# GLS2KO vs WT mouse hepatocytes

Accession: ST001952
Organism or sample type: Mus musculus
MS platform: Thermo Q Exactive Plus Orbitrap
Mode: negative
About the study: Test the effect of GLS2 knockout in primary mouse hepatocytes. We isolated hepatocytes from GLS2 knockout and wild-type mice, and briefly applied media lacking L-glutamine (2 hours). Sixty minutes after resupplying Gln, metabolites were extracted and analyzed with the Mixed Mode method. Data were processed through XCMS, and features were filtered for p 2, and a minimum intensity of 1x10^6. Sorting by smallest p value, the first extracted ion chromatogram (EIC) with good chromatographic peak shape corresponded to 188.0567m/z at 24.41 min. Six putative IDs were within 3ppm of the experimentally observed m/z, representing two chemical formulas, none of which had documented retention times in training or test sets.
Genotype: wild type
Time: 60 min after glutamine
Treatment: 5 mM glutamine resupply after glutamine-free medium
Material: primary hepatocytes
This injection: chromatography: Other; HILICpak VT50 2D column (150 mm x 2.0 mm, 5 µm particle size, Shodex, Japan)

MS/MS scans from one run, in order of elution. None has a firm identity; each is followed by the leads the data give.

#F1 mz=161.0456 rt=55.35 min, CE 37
73.0297 100 C3H5O2- (C3H4O3 lost)
143.0355 72 C6H7O4- (H2O lost)
99.0452 60 C5H7O2- (CH2O3 lost)
161.0456 56 precursor
66.9865 46
53.8919 45
86.9683 44
59.0138 43 C2H3O2-
96.9905 39
Best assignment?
Likely formula C6H10O5 ([M-H]-, ion C6H9O5-). The spectrum may be mixed.
Ranked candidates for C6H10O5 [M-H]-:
  0.20 3-Hydroxyadipic acid, O=C(O)CCC(O)CC(=O)O
  0.11 2-Deoxyinosose, O=C1CC(O)C(O)C(O)C1O
  0.08 5,6-dihydroxy-2-oxohexanoic acid, O=C(O)C(=O)CCC(O)CO
  0.07 3-hydroxy-2-methylpentanedioic acid, CC(C(=O)O)C(O)CC(=O)O
  0.54 none of these

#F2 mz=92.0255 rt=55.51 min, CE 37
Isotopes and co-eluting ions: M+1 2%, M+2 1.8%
65.0144 100 C3HN2- (HCN lost)
92.0256 37 precursor
71.9673 17
Best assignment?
Likely formula C4H3N3 ([M-H]-, ion C4H2N3-).

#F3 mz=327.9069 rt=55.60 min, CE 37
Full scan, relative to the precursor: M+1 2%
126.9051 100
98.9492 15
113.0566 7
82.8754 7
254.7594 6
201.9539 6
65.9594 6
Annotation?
Likely inorganic or metal-containing ion.

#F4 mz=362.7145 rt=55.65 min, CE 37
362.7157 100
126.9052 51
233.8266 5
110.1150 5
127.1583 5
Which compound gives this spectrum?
Likely inorganic or metal-containing ion.

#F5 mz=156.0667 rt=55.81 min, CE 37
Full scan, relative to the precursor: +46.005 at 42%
72.0456 100 C3H6NO- (C4H4O2 lost)
116.0725 29
74.7136 24
141.0233 21
68.8711 19
57.3937 18
What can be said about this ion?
Likely formula C7H11NO3 ([M-H]-, ion C7H10NO3-).

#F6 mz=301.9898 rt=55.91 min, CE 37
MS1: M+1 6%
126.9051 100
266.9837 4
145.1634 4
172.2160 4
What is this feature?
Likely inorganic or metal-containing ion.

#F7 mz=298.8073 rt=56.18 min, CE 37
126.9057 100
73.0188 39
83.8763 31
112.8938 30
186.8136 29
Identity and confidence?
Likely inorganic or metal-containing ion.

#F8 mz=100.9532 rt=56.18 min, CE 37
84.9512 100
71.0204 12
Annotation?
Likely inorganic or metal-containing ion. The spectrum may be mixed.
